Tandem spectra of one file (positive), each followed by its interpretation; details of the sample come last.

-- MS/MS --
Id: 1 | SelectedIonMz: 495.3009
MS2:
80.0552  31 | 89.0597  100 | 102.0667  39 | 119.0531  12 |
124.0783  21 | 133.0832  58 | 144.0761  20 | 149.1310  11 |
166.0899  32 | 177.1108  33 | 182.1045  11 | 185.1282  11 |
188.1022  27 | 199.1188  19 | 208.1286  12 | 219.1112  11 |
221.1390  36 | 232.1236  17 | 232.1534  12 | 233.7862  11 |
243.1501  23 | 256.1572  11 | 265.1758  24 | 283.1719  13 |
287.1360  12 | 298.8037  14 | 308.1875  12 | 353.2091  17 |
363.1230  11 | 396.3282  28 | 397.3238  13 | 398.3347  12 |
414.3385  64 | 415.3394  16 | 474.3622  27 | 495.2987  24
Tentative composition C29H44NaO5+. This ion alone may not settle the call. tR 3.8 min.

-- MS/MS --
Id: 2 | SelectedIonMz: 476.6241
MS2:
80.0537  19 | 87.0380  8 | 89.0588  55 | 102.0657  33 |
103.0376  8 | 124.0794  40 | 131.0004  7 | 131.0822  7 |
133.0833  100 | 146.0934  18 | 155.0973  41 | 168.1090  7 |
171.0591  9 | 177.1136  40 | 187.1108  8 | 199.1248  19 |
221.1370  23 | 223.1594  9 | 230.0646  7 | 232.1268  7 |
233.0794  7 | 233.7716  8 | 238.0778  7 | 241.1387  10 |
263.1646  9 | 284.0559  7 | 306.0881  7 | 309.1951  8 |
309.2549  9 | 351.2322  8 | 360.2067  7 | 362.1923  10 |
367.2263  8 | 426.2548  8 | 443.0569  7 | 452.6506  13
Low-mass fragments fit 103.0376 C4H7O3+, 89.0588 C4H9O2+. Often a marker: 89.0588 (polyethylene glycol unit); isomers are possible. tR 3.8 min.

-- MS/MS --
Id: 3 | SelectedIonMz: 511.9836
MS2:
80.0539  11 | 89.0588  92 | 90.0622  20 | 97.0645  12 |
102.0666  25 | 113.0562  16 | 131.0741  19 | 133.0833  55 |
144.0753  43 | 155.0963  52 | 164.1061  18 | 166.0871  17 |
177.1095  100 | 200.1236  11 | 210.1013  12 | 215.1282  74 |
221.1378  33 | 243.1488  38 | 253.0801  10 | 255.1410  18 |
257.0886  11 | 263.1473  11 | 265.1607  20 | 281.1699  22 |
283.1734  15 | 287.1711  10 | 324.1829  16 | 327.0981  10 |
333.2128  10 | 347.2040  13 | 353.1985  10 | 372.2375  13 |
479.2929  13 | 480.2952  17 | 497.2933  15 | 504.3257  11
Low-mass fragments fit 89.0588 C4H9O2+. Often a marker: 89.0588 (polyethylene glycol unit); isomers are possible. tR 3.9 min.

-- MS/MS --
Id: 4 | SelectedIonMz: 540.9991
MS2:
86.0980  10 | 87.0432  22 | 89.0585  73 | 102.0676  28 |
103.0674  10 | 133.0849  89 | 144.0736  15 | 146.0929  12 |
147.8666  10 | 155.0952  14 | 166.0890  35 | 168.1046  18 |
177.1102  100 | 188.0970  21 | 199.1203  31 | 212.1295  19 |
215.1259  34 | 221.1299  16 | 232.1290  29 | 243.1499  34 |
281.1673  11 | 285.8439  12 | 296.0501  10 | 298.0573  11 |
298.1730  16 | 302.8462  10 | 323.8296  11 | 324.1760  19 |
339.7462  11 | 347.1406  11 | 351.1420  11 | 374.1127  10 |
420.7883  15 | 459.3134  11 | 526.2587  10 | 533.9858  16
Low-mass fragments fit 144.0736 C5H10N3O2+, 89.0585 C4H9O2+, 87.0432 C4H7O2+. Often a marker: 89.0585 (polyethylene glycol unit); isomers are possible. tR 3.9 min.

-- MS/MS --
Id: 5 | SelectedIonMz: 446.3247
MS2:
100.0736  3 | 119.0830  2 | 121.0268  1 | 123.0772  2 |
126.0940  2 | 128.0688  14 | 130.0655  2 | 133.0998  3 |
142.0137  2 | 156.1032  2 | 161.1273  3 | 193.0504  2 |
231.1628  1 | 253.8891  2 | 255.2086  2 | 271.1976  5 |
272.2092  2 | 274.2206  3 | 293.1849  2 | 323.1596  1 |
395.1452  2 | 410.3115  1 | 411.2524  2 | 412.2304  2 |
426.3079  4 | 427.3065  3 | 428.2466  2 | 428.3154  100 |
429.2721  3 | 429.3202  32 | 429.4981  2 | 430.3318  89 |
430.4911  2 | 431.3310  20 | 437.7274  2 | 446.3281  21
Composition C27H44NO4+; not identified further. tR 3.9 min.

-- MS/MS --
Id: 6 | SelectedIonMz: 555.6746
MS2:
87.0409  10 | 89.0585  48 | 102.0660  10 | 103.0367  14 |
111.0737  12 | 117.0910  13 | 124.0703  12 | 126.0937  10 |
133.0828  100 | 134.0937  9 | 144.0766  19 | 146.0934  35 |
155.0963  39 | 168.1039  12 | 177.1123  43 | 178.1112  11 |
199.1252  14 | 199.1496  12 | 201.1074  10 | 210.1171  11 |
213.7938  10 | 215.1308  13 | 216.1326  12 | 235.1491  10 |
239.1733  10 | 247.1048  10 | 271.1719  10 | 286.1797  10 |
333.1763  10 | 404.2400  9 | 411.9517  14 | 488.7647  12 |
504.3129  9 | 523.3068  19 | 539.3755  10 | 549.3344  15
Low-mass fragments fit 103.0367 C4H7O3+, 89.0585 C4H9O2+. Often a marker: 89.0585 (polyethylene glycol unit); isomers are possible. tR 3.9 min.

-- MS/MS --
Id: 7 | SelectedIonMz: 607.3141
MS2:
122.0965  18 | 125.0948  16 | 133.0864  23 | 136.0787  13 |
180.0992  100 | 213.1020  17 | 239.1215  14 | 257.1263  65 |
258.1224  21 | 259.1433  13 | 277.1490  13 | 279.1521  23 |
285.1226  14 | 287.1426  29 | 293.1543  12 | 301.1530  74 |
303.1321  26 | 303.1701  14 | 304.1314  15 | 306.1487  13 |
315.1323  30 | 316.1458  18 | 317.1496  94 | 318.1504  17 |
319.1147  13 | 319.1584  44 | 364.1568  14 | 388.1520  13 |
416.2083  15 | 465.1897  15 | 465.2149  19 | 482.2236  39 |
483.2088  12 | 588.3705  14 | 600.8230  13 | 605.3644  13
Tentative composition C33H43N4O7+. A better scan would help confirm this. tR 4.0 min.
Candidates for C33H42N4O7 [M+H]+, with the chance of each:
  CCC1=C(C)C(Cc2[nH]c(CC34NC(C=C5NC(=O)C(C)C5CC)=C(C)C3(CCC(=O)O)O4)c(CCC(=O)O)c2C)=NC1=O: 0.10
  C=CC1=C(C)C(Cc2[nH]c(Cc3[nH]c(C=C4NC(=O)C(C)C4CC)c(C)c3CCC(=O)O)c(CCC(=O)O)c2C)N2OC12O: 0.05
  C=CC1=C(C)C(Cc2[nH]c(Cc3[nH]c(C=C4NC(=O)C(C)C4CC)c(C)c3CC(O)C(=O)O)c(CCC(=O)O)c2C)NC1=O: 0.04
  CCC1C(=Cc2[nH]c(Cc3[nH]c(CC4NC(=O)C(C=CO)=C4C)c(C)c3CCC(=O)O)c(CCC(=O)O)c2C)NC(=O)C1C: 0.03
  CC=C1C(=O)NC(Cc2[nH]c(Cc3[nH]c(C=C4NC(=O)C(C)C4CC)c(C)c3CCC(=O)O)c(CCC(=O)O)c2C)C1=CO: 0.03
  something else: 0.75
Peak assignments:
  122.0965 = C8H12N+
  125.0948 = C8H13O+
  180.0992 = C10H14NO2+
  213.1020 = C13H13N2O+
  239.1215 = C8H19N2O6+
  257.1263 = C15H17N2O2+
  279.1521 = C11H23N2O6+
  287.1426 = C21H19O+
  293.1543 = C13H25O7+
  304.1314 = C20H18NO2+
  316.1458 = C13H22N3O6+
  319.1584 = C12H23N4O6+
  388.1520 = C24H22NO4+
  465.2149 = C30H29N2O3+

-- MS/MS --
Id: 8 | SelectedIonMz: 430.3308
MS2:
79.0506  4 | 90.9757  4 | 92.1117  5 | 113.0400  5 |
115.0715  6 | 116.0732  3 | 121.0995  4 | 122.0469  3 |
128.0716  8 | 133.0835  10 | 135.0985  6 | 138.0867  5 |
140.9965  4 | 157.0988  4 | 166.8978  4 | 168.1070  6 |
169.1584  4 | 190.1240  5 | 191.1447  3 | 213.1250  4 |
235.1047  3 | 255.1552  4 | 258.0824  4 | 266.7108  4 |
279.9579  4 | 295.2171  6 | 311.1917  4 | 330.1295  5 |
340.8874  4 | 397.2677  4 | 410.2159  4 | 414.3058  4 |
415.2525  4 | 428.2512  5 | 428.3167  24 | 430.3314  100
Tentative composition C27H44NO3+. A better scan would help confirm this. tR 4.0 min.

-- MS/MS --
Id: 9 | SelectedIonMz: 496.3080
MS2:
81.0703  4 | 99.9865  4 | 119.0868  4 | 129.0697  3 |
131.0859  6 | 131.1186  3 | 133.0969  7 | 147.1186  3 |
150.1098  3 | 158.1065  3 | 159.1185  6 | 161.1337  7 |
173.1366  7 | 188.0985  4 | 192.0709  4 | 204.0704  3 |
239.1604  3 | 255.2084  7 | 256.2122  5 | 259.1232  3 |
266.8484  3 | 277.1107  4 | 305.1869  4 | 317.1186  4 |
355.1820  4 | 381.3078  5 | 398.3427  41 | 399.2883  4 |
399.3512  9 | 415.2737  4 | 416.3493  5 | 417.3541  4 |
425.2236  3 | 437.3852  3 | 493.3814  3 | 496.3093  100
Tentative composition C27H46NO5S+. tR 4.0 min.

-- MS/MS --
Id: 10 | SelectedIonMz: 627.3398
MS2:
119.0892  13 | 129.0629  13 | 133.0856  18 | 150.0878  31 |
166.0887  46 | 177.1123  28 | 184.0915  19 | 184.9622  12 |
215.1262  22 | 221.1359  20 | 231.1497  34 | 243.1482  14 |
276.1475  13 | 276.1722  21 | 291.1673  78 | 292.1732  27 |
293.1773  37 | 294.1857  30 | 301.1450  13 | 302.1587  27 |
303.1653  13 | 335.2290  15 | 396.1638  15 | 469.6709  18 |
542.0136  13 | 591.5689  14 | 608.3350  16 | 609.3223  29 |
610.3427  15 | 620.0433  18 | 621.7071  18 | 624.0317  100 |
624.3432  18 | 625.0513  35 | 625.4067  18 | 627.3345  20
Tentative composition C33H47N4O8+. A better scan would help confirm this. tR 4.0 min.
Peak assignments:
  129.0629 = C5H9N2O2+
  184.0915 = C4H14N3O5+
  243.1482 = C15H19N2O+
  276.1475 = C18H18N3+
  276.1722 = C20H22N+
  291.1673 = C16H23N2O3+
  293.1773 = C11H25N4O5+
  302.1587 = C14H24NO6+
  396.1638 = C19H26NO8+
  609.3223 = C33H45N4O7+ loss of H2O
  627.3345 = C33H47N4O8+ precursor

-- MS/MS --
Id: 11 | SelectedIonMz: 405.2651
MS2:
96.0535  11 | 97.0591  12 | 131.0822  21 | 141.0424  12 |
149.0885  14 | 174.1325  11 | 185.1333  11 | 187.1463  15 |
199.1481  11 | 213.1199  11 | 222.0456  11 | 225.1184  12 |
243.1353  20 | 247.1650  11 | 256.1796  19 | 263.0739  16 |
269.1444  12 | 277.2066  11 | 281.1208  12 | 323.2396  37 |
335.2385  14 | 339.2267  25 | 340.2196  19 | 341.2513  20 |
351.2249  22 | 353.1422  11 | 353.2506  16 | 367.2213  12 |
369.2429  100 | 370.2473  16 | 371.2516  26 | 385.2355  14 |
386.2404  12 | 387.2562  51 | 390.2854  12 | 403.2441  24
Composition C24H37O5+; not identified further. A better scan would help confirm this. tR 4.0 min.

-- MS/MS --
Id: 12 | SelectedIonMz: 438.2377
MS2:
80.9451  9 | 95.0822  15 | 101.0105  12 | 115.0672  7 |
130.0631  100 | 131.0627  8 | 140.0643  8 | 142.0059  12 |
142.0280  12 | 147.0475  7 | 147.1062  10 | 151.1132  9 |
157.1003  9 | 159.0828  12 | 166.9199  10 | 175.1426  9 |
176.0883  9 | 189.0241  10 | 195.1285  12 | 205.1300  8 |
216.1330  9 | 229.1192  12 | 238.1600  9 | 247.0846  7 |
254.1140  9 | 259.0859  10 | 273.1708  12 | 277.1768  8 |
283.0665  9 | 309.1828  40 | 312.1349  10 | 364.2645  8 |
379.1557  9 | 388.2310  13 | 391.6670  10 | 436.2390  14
Tentative composition C25H32N3O4+. A better scan would help confirm this. tR 4.1 min.
Peak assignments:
  130.0631 = C9H8N+
  157.1003 = C12H13+
  175.1426 = C8H19N2O2+
  176.0883 = C7H14NO4+
  205.1300 = C12H17N2O+
  216.1330 = C9H18N3O3+
  229.1192 = C15H17O2+
  247.0846 = C16H11N2O+
  254.1140 = C16H16NO2+
  277.1768 = C17H25O3+
  283.0665 = C15H11N2O4+
  309.1828 = C21H25O2+
  312.1349 = C22H18NO+

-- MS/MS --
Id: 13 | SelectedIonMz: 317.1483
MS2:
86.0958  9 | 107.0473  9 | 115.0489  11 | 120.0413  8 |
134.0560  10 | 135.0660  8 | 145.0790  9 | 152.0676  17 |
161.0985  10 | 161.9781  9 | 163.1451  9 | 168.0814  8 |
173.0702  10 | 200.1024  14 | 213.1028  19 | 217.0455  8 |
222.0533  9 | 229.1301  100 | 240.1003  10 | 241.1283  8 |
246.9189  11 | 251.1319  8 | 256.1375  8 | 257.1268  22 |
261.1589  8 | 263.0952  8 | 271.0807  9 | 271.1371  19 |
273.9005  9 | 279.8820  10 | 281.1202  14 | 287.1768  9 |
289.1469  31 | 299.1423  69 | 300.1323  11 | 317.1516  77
Neutral losses: C2H4O2 to 257.1268. Low-mass fragments fit 86.0958 C5H12N+. tR 4.1 min.

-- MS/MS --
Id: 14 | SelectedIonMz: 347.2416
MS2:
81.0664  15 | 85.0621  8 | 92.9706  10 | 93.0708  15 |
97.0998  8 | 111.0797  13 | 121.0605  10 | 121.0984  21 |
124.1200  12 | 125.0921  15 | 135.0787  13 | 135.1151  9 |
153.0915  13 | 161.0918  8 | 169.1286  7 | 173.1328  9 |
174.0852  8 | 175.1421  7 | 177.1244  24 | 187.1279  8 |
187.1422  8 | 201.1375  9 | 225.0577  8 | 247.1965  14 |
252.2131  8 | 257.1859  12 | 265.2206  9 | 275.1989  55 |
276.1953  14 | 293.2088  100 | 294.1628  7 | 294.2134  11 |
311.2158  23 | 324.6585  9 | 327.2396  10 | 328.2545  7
Likely formula C18H34O6 ([M+H]+, ion C18H35O6+). tR 4.1 min.
Candidates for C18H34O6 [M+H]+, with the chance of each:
  Phloionic acid, O=C(O)CCCCCCCC(O)C(O)CCCCCCCC(=O)O: 0.38
  CCCCCC(O)C(O)C1OC1C(O)CCCCCCCC(=O)O: 0.05
  something else: 0.57
Peak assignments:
  97.0998 = C7H13+
  111.0797 = C7H11O+
  121.0984 = C9H13+
  135.0787 = C9H11O+
  135.1151 = C10H15+
  173.1328 = C13H17+
  177.1244 = C12H17O+
  257.1859 = C18H25O+ loss of H10O5
  275.1989 = C18H27O2+ loss of H8O4
  293.2088 = C18H29O3+ loss of 3 H2O
  311.2158 = C18H31O4+ loss of 2 H2O

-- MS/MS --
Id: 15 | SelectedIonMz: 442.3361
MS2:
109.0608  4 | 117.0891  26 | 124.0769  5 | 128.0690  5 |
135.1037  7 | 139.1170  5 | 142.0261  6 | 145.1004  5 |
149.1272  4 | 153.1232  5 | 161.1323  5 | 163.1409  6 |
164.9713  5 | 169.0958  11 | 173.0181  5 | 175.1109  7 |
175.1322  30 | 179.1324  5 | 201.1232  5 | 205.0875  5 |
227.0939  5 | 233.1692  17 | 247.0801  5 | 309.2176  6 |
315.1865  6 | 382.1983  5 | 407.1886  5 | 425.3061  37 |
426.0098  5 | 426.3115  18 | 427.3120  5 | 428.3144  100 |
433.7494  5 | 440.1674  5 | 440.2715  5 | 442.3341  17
Tentative composition C21H48NO8+. A better scan would help confirm this. Some main peaks are unassigned, so the spectrum may be mixed. tR 4.1 min.

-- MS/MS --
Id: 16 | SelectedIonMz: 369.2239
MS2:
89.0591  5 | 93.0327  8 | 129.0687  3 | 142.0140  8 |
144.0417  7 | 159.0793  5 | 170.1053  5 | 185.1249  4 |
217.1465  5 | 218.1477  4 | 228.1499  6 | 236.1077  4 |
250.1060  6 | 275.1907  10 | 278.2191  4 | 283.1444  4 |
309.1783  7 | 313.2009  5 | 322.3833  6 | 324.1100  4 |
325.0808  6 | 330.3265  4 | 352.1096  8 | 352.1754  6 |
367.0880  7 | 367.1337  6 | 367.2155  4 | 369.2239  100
Tentative composition C18H34NaO6+. This ion alone may not settle the call. tR 4.1 min.

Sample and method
Species: Homo sapiens
Acquired on: maXis impact HD
Sample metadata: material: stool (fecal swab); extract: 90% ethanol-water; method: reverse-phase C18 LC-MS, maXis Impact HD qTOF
Dataset: American Gut Phase 1 - Metabolomics
